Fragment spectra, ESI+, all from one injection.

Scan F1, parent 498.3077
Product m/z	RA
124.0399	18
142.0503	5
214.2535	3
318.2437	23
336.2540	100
Ion C26H44NO8+, likely [M+H]+ of C26H43NO8; structure open. (p = 0.70). Observed at 15.2 min.
Assigned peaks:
124.0399 = C6H6NO2+
142.0503 = C6H8NO3+
318.2437 = C20H32NO2+
336.2540 = C20H34NO3+

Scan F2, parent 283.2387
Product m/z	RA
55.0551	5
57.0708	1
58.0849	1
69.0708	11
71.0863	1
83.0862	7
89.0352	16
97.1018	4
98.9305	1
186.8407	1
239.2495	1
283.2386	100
Ion C16H31N2O2+, likely [M+H]+ of C16H30N2O2; structure open. (p = 0.89). Observed at 15.2 min.
Assigned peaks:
55.0551 = C4H7+
57.0708 = C4H9+
69.0708 = C5H9+
71.0863 = C5H11+
83.0862 = C6H11+
89.0352 = C2H5N2O2+
97.1018 = C7H13+
239.2495 = C15H31N2+
283.2386 = precursor

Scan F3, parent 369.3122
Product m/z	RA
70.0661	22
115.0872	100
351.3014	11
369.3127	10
Tentatively 3-hydroxyhexadecanoyl ornithine, CCCCCCCCCCCCCC(O)CC(=O)NC(CCCN)C(=O)O or a related isomer (C21H42N2O4, [M+H-H2O]+). (p = 0.66). Observed at 15.3 min.
Assigned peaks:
70.0661 = C4H8N+
115.0872 = C5H11N2O+
351.3014 = C21H39N2O2+
369.3127 = precursor
Possible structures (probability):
3-hydroxyhexadecanoyl ornithine, CCCCCCCCCCCCCC(O)CC(=O)NC(CCCN)C(=O)O as [M+H-H2O]+, p=0.06
3-hydroxy-N-[(3R)-2-oxopiperidin-3-yl]hexadecanamide, CCCCCCCCCCCCCC(O)CC(=O)NC1CCCNC1=O as [M+H]+, p=0.05
none of these, p=0.89

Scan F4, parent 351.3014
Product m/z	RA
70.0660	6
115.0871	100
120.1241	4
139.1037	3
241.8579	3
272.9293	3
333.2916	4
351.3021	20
Tentative composition C21H39N2O2+. This ion alone may not settle the call. (p = 0.80). Observed at 15.4 min.
Assigned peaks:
70.0660 = C4H8N+
115.0871 = C5H11N2O+
351.3021 = precursor

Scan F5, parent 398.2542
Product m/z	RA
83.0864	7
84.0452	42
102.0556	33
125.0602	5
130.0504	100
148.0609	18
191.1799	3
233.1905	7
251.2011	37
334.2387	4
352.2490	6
Ion C21H36NO6+, likely [M+H]+ of C21H35NO6; structure open. Class: Carboxylic acids and derivatives. (p = 0.81). Observed at 15.4 min.
Assigned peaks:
83.0864 = C6H11+
84.0452 = C4H6NO+
102.0556 = C4H8NO2+
125.0602 = C7H9O2+
130.0504 = C5H8NO3+
148.0609 = C5H10NO4+
233.1905 = C16H25O+
251.2011 = C16H27O2+
352.2490 = C20H34NO4+

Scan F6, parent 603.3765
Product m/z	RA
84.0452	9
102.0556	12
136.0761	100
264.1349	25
Tentative composition C32H51N4O7+. (p = 0.86). Observed at 15.4 min.
Assigned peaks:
84.0452 = C4H6NO+
102.0556 = C4H8NO2+
136.0761 = C8H10NO+
264.1349 = C13H18N3O3+

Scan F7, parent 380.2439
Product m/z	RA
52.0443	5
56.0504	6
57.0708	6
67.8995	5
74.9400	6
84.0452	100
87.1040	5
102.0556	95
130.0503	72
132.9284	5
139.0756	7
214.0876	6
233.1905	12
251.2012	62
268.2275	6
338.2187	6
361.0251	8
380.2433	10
Ion C21H34NO5+, likely [M+H]+ of C21H33NO5; structure open. (p = 0.88). Observed at 15.4 min.
Assigned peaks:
56.0504 = C3H6N+
57.0708 = C4H9+
84.0452 = C4H6NO+
102.0556 = C4H8NO2+
130.0503 = C5H8NO3+
139.0756 = C8H11O2+
233.1905 = C16H25O+
251.2012 = C16H27O2+
268.2275 = C16H30NO2+
380.2433 = precursor

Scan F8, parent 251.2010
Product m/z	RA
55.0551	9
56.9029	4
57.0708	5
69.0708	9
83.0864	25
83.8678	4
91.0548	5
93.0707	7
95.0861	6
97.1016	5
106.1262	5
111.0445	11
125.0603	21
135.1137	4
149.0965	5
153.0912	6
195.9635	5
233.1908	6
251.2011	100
Ion C16H27O2+, likely [M+H]+ of C16H26O2; structure open. (p = 0.70). Observed at 15.4 min.
Assigned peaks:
55.0551 = C4H7+
57.0708 = C4H9+
69.0708 = C5H9+
83.0864 = C6H11+
91.0548 = C7H7+
93.0707 = C7H9+
95.0861 = C7H11+
97.1016 = C7H13+
111.0445 = C6H7O2+
125.0603 = C7H9O2+
149.0965 = C10H13O+
153.0912 = C9H13O2+
233.1908 = C16H25O+
251.2011 = precursor

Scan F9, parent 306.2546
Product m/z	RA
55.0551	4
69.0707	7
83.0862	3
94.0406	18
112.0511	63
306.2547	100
Formula candidates: C18H32N3O+ (score 0.89, explains 68%). Top candidate: [M+H]+ of C18H31N3O. If C18H32N3O+: fragment formulas: 112.0511 C4H6N3O+, 94.0406 C4H4N3+, 83.0862 C6H11+, 69.0707 C5H9+, 55.0551 C4H7+. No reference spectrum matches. Observed at 15.5 min.

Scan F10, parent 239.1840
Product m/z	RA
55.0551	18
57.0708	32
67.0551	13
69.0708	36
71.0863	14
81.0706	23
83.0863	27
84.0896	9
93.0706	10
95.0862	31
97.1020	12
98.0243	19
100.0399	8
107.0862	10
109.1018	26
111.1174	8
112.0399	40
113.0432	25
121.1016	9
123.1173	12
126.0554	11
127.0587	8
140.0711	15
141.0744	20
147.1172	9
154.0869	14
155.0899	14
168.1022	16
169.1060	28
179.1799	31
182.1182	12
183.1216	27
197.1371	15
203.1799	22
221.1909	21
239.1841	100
The ion is C14H24NO2+. What was isolated is the M+1 isotope of that ion. (p = 0.95). Observed at 15.6 min.

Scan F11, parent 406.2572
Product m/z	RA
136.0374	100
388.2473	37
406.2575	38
Tentative composition C21H37NNaO5+. This ion alone may not settle the call. (p = 0.80). Observed at 15.6 min.
Assigned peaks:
136.0374 = C5H7NNaO2+
388.2473 = C21H35NNaO4+
406.2575 = precursor

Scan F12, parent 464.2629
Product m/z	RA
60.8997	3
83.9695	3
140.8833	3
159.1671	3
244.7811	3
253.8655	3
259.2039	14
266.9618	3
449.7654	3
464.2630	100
The ion is C23H39NNaO7+. This ion alone may not settle the call. Observed at 15.6 min.

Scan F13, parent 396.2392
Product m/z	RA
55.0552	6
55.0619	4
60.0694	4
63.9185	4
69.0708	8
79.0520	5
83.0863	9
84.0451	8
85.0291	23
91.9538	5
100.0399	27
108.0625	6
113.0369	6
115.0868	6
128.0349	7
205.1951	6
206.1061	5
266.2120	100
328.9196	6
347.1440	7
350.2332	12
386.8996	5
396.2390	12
Tentative composition C21H34NO6+. (p = 0.79). Observed at 15.8 min.
Assigned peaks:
55.0552 = C4H7+
69.0708 = C5H9+
83.0863 = C6H11+
84.0451 = C4H6NO+
85.0291 = C4H5O2+
100.0399 = C4H6NO2+
128.0349 = C5H6NO3+
205.1951 = C15H25+
266.2120 = C16H28NO2+
350.2332 = C20H32NO4+
396.2390 = precursor

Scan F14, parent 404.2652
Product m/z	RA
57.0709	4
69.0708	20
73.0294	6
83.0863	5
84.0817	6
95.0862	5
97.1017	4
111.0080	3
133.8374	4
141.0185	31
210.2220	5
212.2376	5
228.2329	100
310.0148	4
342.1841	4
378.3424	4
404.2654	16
Precursor loses C6H8O6 to 228.2329. Fragments with one fitting formula: 141.0185 C6H5O4+. Formula: undetermined. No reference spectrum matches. Observed at 15.8 min.

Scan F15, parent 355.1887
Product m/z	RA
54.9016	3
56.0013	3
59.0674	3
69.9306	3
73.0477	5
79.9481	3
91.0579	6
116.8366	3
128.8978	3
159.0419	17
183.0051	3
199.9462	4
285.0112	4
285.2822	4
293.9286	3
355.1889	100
Tentative composition C20H28NaO4+. Observed at 15.8 min.

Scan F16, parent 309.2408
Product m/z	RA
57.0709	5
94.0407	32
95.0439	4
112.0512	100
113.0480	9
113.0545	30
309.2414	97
Fragments with one fitting formula: 112.0512 C4H6N3O+, 94.0407 C4H4N3+. Formula: undetermined. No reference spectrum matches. Observed at 16.2 min.

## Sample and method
Organism or sample type: Pseudomonas vranovensis
MS platform: Q Exactive
Preparation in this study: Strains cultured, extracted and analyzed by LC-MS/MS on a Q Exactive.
Run details: strain: T-26
Project: Tiny Earth JGI strains Batch 1
Tags: Tiny Earth, JGI, Antibiotic Discovery
Accession: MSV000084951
